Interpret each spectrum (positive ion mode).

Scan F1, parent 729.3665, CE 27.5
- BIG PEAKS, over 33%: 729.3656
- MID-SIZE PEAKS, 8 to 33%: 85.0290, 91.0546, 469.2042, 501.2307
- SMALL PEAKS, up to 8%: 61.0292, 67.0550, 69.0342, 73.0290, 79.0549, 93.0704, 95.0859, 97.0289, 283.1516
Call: By mass alone: 97.0289 C5H5O2+, 95.0859 C7H11+, 93.0704 C7H9+, 91.0546 C7H7+, 85.0290 C4H5O2+, 73.0290 C3H5O2+. No confident formula. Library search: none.

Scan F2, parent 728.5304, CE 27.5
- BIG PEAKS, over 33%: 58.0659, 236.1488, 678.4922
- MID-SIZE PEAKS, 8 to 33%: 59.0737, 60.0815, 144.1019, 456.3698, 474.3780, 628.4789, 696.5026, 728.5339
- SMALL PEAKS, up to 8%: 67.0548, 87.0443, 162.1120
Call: By mass alone: 144.1019 C7H14NO2+, 87.0443 C4H7O2+. No confident formula. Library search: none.

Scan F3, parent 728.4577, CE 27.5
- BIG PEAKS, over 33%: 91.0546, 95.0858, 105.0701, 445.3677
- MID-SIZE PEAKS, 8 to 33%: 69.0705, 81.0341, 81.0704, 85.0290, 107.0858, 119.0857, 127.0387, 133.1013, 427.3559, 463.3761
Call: Ion C38H66NO12+, likely [M+NH4]+ of C38H62O12; structure open. (p = 0.86).
Assigned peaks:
- 445.3677 C29H49O3+
- 427.3559 C29H47O2+
- 133.1013 C10H13+
- 127.0387 C6H7O3+
- 119.0857 C9H11+
- 107.0858 C8H11+
- 105.0701 C8H9+
- 95.0858 C7H11+
- 91.0546 C7H7+
- 85.0290 C4H5O2+
- 81.0704 C6H9+
- 81.0341 C5H5O+
- 69.0705 C5H9+

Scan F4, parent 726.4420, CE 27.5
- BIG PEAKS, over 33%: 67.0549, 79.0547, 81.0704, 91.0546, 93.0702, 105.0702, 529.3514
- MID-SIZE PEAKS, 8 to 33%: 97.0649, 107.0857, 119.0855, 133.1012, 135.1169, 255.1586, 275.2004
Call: Ion C38H64NO12+, likely [M+NH4]+ of C38H60O12; structure open. (p = 0.85).
Assigned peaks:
- 529.3514 C32H49O6+
- 275.2004 C18H27O2+
- 255.1586 C14H23O4+
- 135.1169 C10H15+
- 133.1012 C10H13+
- 119.0855 C9H11+
- 107.0857 C8H11+
- 105.0702 C8H9+
- 97.0649 C6H9O+
- 93.0702 C7H9+
- 91.0546 C7H7+
- 81.0704 C6H9+
- 79.0547 C6H7+
- 67.0549 C5H7+

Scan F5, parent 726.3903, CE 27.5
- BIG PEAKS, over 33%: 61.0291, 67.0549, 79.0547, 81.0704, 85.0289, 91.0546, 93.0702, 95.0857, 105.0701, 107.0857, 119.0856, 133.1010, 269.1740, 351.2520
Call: Best ion formula, uncertain: C33H60NO16+. (p = 0.56).
Assigned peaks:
- 269.1740 C15H25O4+
- 133.1010 C10H13+
- 119.0856 C9H11+
- 107.0857 C8H11+
- 105.0701 C8H9+
- 95.0857 C7H11+
- 93.0702 C7H9+
- 91.0546 C7H7+
- 85.0289 C4H5O2+
- 81.0704 C6H9+
- 79.0547 C6H7+
- 67.0549 C5H7+
- 61.0291 C2H5O2+

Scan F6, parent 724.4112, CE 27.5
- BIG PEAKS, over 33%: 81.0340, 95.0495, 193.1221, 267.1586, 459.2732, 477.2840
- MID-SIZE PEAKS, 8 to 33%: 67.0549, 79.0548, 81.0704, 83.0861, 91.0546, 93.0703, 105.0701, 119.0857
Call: By mass alone: 119.0857 C9H11+, 105.0701 C8H9+, 95.0495 C6H7O+, 93.0703 C7H9+, 91.0546 C7H7+, 83.0861 C6H11+, 81.0704 C6H9+, 81.0340 C5H5O+, 79.0548 C6H7+. No confident formula. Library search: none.

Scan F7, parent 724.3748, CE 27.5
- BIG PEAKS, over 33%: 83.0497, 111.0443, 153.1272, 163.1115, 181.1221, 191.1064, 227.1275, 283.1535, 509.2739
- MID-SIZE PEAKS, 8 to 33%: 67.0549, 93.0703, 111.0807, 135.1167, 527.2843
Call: Tentative formulas, best first: C33H58NO16+ 0.78. The first would be C33H54O16 as [M+NH4]+. If C33H58NO16+: fragments: 527.2843 C27H43O10+, 283.1535 C15H23O5+, 227.1275 C12H19O4+, 191.1064 C12H15O2+, 181.1221 C11H17O2+, 163.1115 C11H15O+, 153.1272 C10H17O+, 135.1167 C10H15+, 111.0807 C7H11O+, 111.0443 C6H7O2+, 93.0703 C7H9+, 83.0497 C5H7O+, 67.0549 C5H7+. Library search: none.

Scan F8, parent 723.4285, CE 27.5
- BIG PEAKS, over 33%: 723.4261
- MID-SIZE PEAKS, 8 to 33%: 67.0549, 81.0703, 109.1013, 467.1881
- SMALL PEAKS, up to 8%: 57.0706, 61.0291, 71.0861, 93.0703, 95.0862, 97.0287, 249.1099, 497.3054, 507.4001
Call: By mass alone: 109.1013 C8H13+, 97.0287 C5H5O2+, 95.0862 C7H11+, 93.0703 C7H9+, 81.0703 C6H9+, 71.0861 C5H11+. No confident formula. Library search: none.

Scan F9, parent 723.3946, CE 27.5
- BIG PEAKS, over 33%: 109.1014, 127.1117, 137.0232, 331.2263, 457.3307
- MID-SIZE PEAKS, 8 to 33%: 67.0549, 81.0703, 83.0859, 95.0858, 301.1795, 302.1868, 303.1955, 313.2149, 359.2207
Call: By mass alone: 127.1117 C8H15O+, 109.1014 C8H13+, 95.0858 C7H11+, 83.0859 C6H11+, 81.0703 C6H9+. No confident formula. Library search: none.

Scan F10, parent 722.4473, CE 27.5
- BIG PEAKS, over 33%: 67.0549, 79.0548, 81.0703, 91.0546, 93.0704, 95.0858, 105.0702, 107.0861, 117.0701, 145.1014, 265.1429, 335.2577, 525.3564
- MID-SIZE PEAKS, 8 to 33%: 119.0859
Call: Best ion formula, uncertain: C39H64NO11+. (p = 0.88).
Assigned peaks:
- 525.3564 C33H49O5+
- 335.2577 C21H35O3+
- 265.1429 C15H21O4+
- 145.1014 C11H13+
- 119.0859 C9H11+
- 117.0701 C9H9+
- 107.0861 C8H11+
- 105.0702 C8H9+
- 95.0858 C7H11+
- 93.0704 C7H9+
- 91.0546 C7H7+
- 81.0703 C6H9+
- 79.0548 C6H7+
- 67.0549 C5H7+

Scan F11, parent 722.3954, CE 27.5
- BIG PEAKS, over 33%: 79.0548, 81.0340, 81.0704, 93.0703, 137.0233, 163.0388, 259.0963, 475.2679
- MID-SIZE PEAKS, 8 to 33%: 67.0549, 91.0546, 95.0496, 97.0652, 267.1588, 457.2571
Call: Best ion formula, uncertain: C34H60NO15+. (p = 0.63).
Assigned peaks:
- 267.1588 C15H23O4+
- 259.0963 C15H15O4+
- 163.0388 C9H7O3+
- 137.0233 C7H5O3+
- 97.0652 C6H9O+
- 95.0496 C6H7O+
- 93.0703 C7H9+
- 91.0546 C7H7+
- 81.0704 C6H9+
- 81.0340 C5H5O+
- 79.0548 C6H7+
- 67.0549 C5H7+

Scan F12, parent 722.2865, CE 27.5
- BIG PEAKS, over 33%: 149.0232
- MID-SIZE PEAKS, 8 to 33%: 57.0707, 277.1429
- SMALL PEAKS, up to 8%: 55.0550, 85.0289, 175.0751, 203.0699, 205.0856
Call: Tentative formulas, best first: C31H48NO18+ 0.89. The first would be C31H44O18 as [M+NH4]+. If C31H48NO18+: fragments: 277.1429 C16H21O4+, 205.0856 C12H13O3+, 203.0699 C12H11O3+, 175.0751 C11H11O2+, 149.0232 C8H5O3+, 57.0707 C4H9+, 55.0550 C4H7+. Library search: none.

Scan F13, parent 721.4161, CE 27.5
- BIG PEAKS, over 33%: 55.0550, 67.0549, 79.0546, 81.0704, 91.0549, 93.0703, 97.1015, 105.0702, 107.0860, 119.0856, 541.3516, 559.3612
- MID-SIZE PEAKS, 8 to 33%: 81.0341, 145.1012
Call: Best ion formula, uncertain: C39H61O12+. (p = 0.86).
Assigned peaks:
- 541.3516 C33H49O6+
- 145.1012 C11H13+
- 119.0856 C9H11+
- 107.0860 C8H11+
- 105.0702 C8H9+
- 97.1015 C7H13+
- 93.0703 C7H9+
- 91.0549 C7H7+
- 81.0704 C6H9+
- 81.0341 C5H5O+
- 79.0546 C6H7+
- 67.0549 C5H7+
- 55.0550 C4H7+

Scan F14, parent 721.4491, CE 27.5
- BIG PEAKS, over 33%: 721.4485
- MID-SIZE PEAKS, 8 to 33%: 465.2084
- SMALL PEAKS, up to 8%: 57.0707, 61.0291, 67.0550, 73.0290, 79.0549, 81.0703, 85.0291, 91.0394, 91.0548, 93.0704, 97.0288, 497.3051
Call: By mass alone: 97.0288 C5H5O2+, 93.0704 C7H9+, 91.0548 C7H7+, 91.0394 C3H7O3+, 81.0703 C6H9+, 73.0290 C3H5O2+. No confident formula. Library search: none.

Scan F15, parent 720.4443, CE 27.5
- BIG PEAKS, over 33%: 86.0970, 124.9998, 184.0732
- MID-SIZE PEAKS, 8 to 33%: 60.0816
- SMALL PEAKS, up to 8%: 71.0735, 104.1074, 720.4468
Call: Probably PC 28:3;O3, C36H66NO11P, as [M+H]+. (p = 0.74).
Assigned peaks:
- 720.4468 precursor
- 184.0732 C5H15NO4P+
- 124.9998 C2H6O4P+
- 86.0970 C5H12N+
- 60.0816 C3H10N+

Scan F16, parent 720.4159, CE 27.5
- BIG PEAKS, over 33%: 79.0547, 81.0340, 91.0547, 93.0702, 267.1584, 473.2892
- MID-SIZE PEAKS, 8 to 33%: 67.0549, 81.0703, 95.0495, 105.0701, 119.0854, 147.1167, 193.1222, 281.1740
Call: Best ion formula, uncertain: C35H62NO14+. (p = 0.81).
Assigned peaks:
- 281.1740 C16H25O4+
- 267.1584 C15H23O4+
- 193.1222 C12H17O2+
- 147.1167 C11H15+
- 119.0854 C9H11+
- 105.0701 C8H9+
- 95.0495 C6H7O+
- 93.0702 C7H9+
- 91.0547 C7H7+
- 81.0703 C6H9+
- 81.0340 C5H5O+
- 79.0547 C6H7+
- 67.0549 C5H7+

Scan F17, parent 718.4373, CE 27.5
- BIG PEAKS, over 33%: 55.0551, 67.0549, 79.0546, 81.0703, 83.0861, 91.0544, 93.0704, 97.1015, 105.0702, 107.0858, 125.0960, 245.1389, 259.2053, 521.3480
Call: Best ion formula, uncertain: C36H64NO13+. (p = 0.59).
Assigned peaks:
- 521.3480 C30H49O7+
- 259.2053 C18H27O+
- 245.1389 C12H21O5+
- 125.0960 C8H13O+
- 107.0858 C8H11+
- 105.0702 C8H9+
- 97.1015 C7H13+
- 93.0704 C7H9+
- 91.0544 C7H7+
- 83.0861 C6H11+
- 81.0703 C6H9+
- 79.0546 C6H7+
- 67.0549 C5H7+
- 55.0551 C4H7+

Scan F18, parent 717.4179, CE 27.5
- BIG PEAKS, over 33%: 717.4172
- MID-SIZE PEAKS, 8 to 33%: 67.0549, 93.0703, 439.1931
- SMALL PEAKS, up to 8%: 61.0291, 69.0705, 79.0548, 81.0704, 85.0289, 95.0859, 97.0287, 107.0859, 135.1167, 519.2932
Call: Ion C38H62NaO11+, likely [M+Na]+ of C38H62O11; structure open. (p = 0.74).
Assigned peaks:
- 717.4172 precursor
- 519.2932 C27H44NaO8+
- 439.1931 C20H32NaO9+
- 135.1167 C10H15+
- 107.0859 C8H11+
- 97.0287 C5H5O2+
- 95.0859 C7H11+
- 93.0703 C7H9+
- 85.0289 C4H5O2+
- 81.0704 C6H9+
- 79.0548 C6H7+
- 69.0705 C5H9+
- 67.0549 C5H7+
- 61.0291 C2H5O2+

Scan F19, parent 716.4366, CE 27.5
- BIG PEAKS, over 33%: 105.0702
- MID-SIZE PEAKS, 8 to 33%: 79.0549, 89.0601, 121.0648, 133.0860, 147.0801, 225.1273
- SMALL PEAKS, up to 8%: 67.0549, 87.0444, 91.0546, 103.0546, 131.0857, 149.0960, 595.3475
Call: Best ion formula, uncertain: C40H62NO10+. (p = 0.57).
Assigned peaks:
- 595.3475 C32H51O10+
- 225.1273 C16H17O+
- 147.0801 C10H11O+
- 121.0648 C8H9O+
- 105.0702 C8H9+
- 91.0546 C7H7+
- 79.0549 C6H7+
- 67.0549 C5H7+

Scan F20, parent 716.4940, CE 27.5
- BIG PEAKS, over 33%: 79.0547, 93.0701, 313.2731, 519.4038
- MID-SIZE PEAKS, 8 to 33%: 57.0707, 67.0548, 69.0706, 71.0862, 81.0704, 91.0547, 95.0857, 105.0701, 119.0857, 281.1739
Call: Tentative formulas, best first: C38H70NO11+ 0.59. If C38H70NO11+: peaks explained: 519.4038 C32H55O5+, 313.2731 C19H37O3+, 119.0857 C9H11+, 105.0701 C8H9+, 95.0857 C7H11+, 93.0701 C7H9+, 91.0547 C7H7+, 81.0704 C6H9+, 79.0547 C6H7+, 71.0862 C5H11+, 69.0706 C5H9+, 67.0548 C5H7+, 57.0707 C4H9+. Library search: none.

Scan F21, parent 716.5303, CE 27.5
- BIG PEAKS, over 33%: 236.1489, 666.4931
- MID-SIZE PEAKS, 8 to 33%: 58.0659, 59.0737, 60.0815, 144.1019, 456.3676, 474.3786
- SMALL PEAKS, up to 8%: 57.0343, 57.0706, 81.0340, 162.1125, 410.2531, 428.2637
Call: Tentative formulas, best first: C39H74NO10+ 0.73. If C39H74NO10+: assigned ions: 666.4931 C38H68NO8+, 474.3786 C26H52NO6+, 456.3676 C26H50NO5+, 428.2637 C22H38NO7+, 236.1489 C10H22NO5+, 162.1125 C7H16NO3+, 144.1019 C7H14NO2+, 81.0340 C5H5O+, 60.0815 C3H10N+, 58.0659 C3H8N+, 57.0706 C4H9+, 57.0343 C3H5O+. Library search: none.

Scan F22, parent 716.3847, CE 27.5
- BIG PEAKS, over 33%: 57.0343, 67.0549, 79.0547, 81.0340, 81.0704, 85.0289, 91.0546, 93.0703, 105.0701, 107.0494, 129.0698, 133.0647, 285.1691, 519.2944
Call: Tentative formulas, best first: C35H58NO14+ 0.54. The first would be C35H54O14 as [M+NH4]+. If C35H58NO14+: peaks explained: 519.2944 C29H43O8+, 285.1691 C15H25O5+, 133.0647 C9H9O+, 129.0698 C10H9+, 107.0494 C7H7O+, 105.0701 C8H9+, 93.0703 C7H9+, 91.0546 C7H7+, 85.0289 C4H5O2+, 81.0704 C6H9+, 81.0340 C5H5O+, 79.0547 C6H7+, 67.0549 C5H7+, 57.0343 C3H5O+. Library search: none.

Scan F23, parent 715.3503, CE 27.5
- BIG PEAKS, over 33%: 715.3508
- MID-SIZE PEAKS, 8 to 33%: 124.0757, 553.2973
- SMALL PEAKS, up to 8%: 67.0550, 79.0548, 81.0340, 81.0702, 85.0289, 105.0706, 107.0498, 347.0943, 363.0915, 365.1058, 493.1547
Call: Precursor loses C6H10O5 to 553.2973. By mass alone: 124.0757 C7H10NO+, 107.0498 C7H7O+, 85.0289 C4H5O2+, 81.0702 C6H9+, 81.0340 C5H5O+, 79.0548 C6H7+. No confident formula. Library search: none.

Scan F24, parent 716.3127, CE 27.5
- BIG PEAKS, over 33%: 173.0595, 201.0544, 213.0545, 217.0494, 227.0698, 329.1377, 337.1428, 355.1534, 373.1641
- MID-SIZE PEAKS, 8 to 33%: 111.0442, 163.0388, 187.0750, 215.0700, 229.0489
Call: Ion C33H50NO16+, likely [M+NH4]+ of C33H46O16; structure open. (p = 0.74).
Assigned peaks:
- 373.1641 C21H25O6+
- 355.1534 C21H23O5+
- 337.1428 C21H21O4+
- 329.1377 C19H21O5+
- 229.0489 C13H9O4+
- 227.0698 C14H11O3+
- 217.0494 C12H9O4+
- 215.0700 C13H11O3+
- 213.0545 C13H9O3+
- 201.0544 C12H9O3+
- 187.0750 C12H11O2+
- 173.0595 C11H9O2+
- 163.0388 C9H7O3+
- 111.0442 C6H7O2+

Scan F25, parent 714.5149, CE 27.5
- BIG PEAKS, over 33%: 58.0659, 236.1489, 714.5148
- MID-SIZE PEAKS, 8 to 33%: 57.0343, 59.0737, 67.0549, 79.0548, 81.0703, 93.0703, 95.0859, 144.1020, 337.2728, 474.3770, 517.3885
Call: By mass alone: 144.1020 C7H14NO2+, 95.0859 C7H11+, 93.0703 C7H9+, 81.0703 C6H9+, 79.0548 C6H7+. No confident formula. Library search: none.

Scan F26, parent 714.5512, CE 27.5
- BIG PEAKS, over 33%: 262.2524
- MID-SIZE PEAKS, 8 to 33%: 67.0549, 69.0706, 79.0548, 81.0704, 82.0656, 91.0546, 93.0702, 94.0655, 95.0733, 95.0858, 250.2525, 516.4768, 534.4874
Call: A weak lead: HexCer 34:2;O3, C40H75NO9, [M+H]+. (p = 0.60).
Assigned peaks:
- 534.4874 C34H64NO3+
- 516.4768 C34H62NO2+
- 262.2524 C18H32N+
- 250.2525 C17H32N+
- 95.0858 C7H11+
- 94.0655 C6H8N+
- 93.0702 C7H9+
- 91.0546 C7H7+
- 82.0656 C5H8N+
- 81.0704 C6H9+
- 79.0548 C6H7+
- 69.0706 C5H9+
- 67.0549 C5H7+

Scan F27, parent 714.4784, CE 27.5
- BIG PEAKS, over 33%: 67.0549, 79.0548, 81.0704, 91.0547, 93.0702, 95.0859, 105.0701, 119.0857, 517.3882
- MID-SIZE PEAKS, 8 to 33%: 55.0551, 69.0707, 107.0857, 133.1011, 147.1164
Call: By mass alone: 147.1164 C11H15+, 133.1011 C10H13+, 119.0857 C9H11+, 107.0857 C8H11+, 105.0701 C8H9+, 95.0859 C7H11+, 93.0702 C7H9+, 91.0547 C7H7+, 81.0704 C6H9+, 79.0548 C6H7+. No confident formula. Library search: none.

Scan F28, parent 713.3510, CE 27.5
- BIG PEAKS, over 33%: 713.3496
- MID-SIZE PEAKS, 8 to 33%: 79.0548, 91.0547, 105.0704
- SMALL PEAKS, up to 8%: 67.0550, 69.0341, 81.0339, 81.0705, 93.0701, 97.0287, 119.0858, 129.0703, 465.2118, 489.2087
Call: By mass alone: 129.0703 C10H9+, 119.0858 C9H11+, 105.0704 C8H9+, 97.0287 C5H5O2+, 93.0701 C7H9+, 91.0547 C7H7+, 81.0705 C6H9+, 81.0339 C5H5O+, 79.0548 C6H7+, 69.0341 C4H5O+. Tentative formulas, best first: C37H54NaO12+ 0.26. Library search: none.

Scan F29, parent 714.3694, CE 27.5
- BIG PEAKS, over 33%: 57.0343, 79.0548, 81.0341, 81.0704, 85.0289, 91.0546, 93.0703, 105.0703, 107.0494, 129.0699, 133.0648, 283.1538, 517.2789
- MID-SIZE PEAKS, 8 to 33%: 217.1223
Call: Ion C35H56NO14+, likely [M+NH4]+ of C35H52O14; structure open. (p = 0.77).
Assigned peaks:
- 517.2789 C29H41O8+
- 283.1538 C15H23O5+
- 217.1223 C14H17O2+
- 133.0648 C9H9O+
- 129.0699 C10H9+
- 107.0494 C7H7O+
- 105.0703 C8H9+
- 93.0703 C7H9+
- 91.0546 C7H7+
- 85.0289 C4H5O2+
- 81.0704 C6H9+
- 81.0341 C5H5O+
- 79.0548 C6H7+
- 57.0343 C3H5O+

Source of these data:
Species named by the depositors: Alsophila spinulosa
Instrument: Q Exactive
Study: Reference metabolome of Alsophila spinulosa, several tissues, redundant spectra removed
